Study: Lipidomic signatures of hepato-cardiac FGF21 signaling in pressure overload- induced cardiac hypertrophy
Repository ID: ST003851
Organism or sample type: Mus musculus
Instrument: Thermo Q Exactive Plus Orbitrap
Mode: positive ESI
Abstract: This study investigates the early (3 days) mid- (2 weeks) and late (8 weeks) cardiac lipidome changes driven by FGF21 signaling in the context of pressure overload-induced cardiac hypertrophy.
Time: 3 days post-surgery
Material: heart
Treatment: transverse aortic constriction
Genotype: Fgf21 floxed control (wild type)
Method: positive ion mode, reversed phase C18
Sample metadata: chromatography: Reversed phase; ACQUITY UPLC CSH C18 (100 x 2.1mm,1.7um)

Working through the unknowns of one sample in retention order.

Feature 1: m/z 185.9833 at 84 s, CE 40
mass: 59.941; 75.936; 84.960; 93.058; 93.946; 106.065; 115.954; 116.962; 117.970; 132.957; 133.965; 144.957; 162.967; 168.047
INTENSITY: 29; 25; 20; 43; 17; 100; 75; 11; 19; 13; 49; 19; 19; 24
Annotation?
Reads as inorganic or metal-containing ion. The spectrum may be mixed.

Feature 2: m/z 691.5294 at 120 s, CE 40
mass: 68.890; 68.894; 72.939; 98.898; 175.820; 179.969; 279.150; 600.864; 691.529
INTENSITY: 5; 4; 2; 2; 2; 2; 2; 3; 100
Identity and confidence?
Reads as inorganic or metal-containing ion.

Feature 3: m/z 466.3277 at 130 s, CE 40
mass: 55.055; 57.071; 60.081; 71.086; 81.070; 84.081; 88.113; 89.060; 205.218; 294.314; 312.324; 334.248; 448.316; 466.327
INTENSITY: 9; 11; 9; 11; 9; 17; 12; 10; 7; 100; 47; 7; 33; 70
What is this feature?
The ion is C23H49NO6P+. This scan alone may not settle the call.

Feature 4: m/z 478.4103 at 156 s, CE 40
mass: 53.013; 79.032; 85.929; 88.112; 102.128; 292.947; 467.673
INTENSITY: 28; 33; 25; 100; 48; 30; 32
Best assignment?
By mass alone: 102.128 C6H16N+, 88.112 C5H14N+, 53.013 C2HN2+.

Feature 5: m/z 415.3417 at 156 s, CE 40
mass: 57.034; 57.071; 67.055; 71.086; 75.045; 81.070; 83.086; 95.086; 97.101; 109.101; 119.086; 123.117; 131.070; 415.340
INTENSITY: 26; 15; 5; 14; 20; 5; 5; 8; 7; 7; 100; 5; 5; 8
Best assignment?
Likely formula C24H46O5 ([M+H]+, ion C24H47O5+).
Possible structures for C24H48O6 [M+H-H2O]+ (probability): 3-(2,3-Dihydroxypropoxy)-2-hydroxypropyl stearate, CCCCCCCCCCCCCCCCCC(=O)OCC(O)COCC(O)CO, p=11%; [2-(2,3-dihydroxypropoxy)-3-hydroxypropyl] octadecanoate, CCCCCCCCCCCCCCCCCC(=O)OCC(CO)OCC(O)CO, p=3%; not listed, p=86%
Peaks: 57.034 = C3H5O+; 57.071 = C4H9+; 67.055 = C5H7+; 71.086 = C5H11+; 75.045 = C3H7O2+; 81.070 = C6H9+; 83.086 = C6H11+; 95.086 = C7H11+; 97.101 = C7H13+; 109.101 = C8H13+; 119.086 = C9H11+; 123.117 = C9H15+; 131.070 = C6H11O3+; 415.340 = C24H47O5+ (precursor)

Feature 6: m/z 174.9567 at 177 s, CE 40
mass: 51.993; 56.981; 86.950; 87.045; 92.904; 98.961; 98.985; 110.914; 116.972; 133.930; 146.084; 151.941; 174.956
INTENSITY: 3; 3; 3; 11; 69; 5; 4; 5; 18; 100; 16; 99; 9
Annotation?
Reads as inorganic or metal-containing ion.

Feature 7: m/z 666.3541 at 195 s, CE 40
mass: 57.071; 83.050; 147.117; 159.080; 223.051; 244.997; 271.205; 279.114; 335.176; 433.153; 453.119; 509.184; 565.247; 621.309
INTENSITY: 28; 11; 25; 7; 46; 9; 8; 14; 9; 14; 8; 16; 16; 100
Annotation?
By mass alone: 147.117 C11H15+, 83.050 C5H7O+, 57.071 C4H9+. The spectrum may be mixed.

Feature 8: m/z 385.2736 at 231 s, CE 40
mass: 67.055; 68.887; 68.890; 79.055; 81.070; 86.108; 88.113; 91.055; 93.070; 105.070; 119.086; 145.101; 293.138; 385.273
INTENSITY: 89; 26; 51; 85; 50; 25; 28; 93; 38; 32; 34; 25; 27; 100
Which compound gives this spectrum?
Ion formula probably C25H37O3+.
Peaks: 67.055 = C5H7+; 79.055 = C6H7+; 81.070 = C6H9+; 91.055 = C7H7+; 93.070 = C7H9+; 105.070 = C8H9+; 119.086 = C9H11+; 145.101 = C11H13+; 385.273 = C25H37O3+ (precursor)
